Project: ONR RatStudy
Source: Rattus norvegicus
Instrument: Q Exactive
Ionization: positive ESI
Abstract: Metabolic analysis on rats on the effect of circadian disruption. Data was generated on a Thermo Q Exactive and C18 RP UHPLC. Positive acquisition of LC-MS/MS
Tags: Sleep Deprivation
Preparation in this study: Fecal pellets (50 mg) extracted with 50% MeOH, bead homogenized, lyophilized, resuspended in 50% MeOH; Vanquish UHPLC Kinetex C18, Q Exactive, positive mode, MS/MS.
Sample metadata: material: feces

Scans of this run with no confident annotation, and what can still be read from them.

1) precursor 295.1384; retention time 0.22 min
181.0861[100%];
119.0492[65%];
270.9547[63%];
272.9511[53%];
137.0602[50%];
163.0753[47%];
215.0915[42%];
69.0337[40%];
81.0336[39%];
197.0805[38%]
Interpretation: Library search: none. Formula: undetermined.

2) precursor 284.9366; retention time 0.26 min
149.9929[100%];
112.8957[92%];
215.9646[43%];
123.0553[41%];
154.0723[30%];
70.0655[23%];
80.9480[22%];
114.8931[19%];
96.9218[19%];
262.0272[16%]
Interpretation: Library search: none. Formula: undetermined. Fragments with one fitting formula: 70.0655 C4H8N+. Commonly read as 70.0655 (proline immonium), though other structures fit.

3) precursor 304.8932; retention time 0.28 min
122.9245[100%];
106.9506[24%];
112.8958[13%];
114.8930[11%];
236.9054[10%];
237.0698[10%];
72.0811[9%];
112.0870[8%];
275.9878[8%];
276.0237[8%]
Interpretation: Reads as inorganic or metal-containing ion. This scan alone may not settle the call.

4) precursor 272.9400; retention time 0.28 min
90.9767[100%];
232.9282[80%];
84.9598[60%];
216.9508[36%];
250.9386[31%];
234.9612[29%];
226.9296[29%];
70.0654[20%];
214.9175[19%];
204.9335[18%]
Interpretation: Reads as inorganic or metal-containing ion.

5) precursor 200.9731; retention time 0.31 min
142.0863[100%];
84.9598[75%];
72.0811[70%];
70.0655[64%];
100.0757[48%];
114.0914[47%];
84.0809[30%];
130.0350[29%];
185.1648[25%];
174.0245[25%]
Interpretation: Best ion formula, uncertain: C7H2N2NaO2S+. Another ion of the same compound would help confirm this. Much of the strong signal is not assigned to this ion.

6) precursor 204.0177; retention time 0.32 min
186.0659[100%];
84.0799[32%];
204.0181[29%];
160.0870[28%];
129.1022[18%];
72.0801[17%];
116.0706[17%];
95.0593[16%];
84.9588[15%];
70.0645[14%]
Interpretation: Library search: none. Formula: undetermined.

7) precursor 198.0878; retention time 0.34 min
110.0713[100%] C5H8N3+ (C3H4O3 lost);
152.0819[54%] C7H10N3O+ (CH2O2 lost);
156.0769[50%] C6H10N3O2+ (C2H2O lost);
189.0356[41%];
153.0659[32%] C7H9N2O2+ (CH3NO lost);
84.9598[28%];
171.0251[21%];
198.0900[21%];
84.0809[18%] C5H10N+ (C3H2N2O3 lost);
70.0655[16%] C4H8N+ (C4H4N2O3 lost)
Interpretation: Tentatively N-Acetylhistidine, CC(=O)NC(Cc1cnc[nH]1)C(=O)O (C8H11N3O3, [M+H]+). Class: Carboxylic acids and derivatives.
Structure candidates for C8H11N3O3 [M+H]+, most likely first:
N-Acetylhistidine, CC(=O)NC(Cc1cnc[nH]1)C(=O)O (0.53)
none of these (0.47)

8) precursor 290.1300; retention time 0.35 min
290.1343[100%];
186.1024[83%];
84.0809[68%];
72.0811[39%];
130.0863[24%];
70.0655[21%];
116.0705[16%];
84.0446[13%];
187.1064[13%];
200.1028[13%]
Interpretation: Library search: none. Formula: undetermined. Fragments with one fitting formula: 84.0809 C5H10N+, 84.0446 C4H6NO+, 72.0811 C4H10N+, 70.0655 C4H8N+. Commonly read as 84.0809 (lysine or pipecolate immonium), 84.0446 (glutamate or glutamine fragment), 70.0655 (proline immonium), though other structures fit.

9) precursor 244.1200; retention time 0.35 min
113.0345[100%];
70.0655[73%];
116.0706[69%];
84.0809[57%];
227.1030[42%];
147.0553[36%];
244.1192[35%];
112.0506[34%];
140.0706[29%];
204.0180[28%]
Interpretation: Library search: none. Formula: undetermined. Fragments with one fitting formula: 84.0809 C5H10N+, 70.0655 C4H8N+. Commonly read as 84.0809 (lysine or pipecolate immonium), 70.0655 (proline immonium), though other structures fit.

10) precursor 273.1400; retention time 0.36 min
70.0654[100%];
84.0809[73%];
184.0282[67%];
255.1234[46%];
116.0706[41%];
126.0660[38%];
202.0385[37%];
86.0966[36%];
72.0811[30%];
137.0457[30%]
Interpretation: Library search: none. Formula: undetermined. Fragments with one fitting formula: 86.0966 C5H12N+, 84.0809 C5H10N+, 72.0811 C4H10N+, 70.0654 C4H8N+. Commonly read as 86.0966 (leucine or isoleucine immonium), 84.0809 (lysine or pipecolate immonium), 70.0654 (proline immonium), though other structures fit.

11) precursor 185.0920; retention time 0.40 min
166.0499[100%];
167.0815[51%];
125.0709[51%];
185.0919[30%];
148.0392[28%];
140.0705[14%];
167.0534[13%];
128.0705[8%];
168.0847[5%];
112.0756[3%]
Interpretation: The ion is C8H13N2O3+.

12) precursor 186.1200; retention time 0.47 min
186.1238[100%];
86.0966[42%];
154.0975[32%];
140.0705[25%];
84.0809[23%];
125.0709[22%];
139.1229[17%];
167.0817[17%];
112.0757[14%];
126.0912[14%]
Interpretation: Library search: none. Formula: undetermined. Fragments with one fitting formula: 139.1229 C8H15N2+, 86.0966 C5H12N+. Commonly read as 86.0966 (leucine or isoleucine immonium), though other structures fit.

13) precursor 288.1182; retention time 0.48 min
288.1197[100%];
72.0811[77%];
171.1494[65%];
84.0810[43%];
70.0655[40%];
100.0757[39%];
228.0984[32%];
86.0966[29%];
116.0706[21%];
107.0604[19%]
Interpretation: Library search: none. Formula: undetermined. Precursor loses C2H4O2 to 228.0984. Fragments with one fitting formula: 116.0706 C5H10NO2+, 107.0604 C6H7N2+, 86.0966 C5H12N+, 84.0810 C5H10N+, 72.0811 C4H10N+, 70.0655 C4H8N+. Commonly read as 86.0966 (leucine or isoleucine immonium), 84.0810 (lysine or pipecolate immonium), 70.0655 (proline immonium), though other structures fit.

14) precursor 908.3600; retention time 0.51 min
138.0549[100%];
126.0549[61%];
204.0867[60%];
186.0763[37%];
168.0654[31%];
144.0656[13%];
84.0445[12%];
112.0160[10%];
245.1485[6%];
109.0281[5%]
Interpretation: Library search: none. Formula: undetermined. Fragments with one fitting formula: 144.0656 C6H10NO3+, 84.0445 C4H6NO+.

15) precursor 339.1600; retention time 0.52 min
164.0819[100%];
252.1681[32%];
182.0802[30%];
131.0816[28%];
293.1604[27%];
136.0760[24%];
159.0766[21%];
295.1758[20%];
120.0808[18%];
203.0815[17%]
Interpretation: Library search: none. Formula: undetermined. Fragments with one fitting formula: 120.0808 C8H10N+. Commonly read as 120.0808 (phenylalanine immonium), though other structures fit.
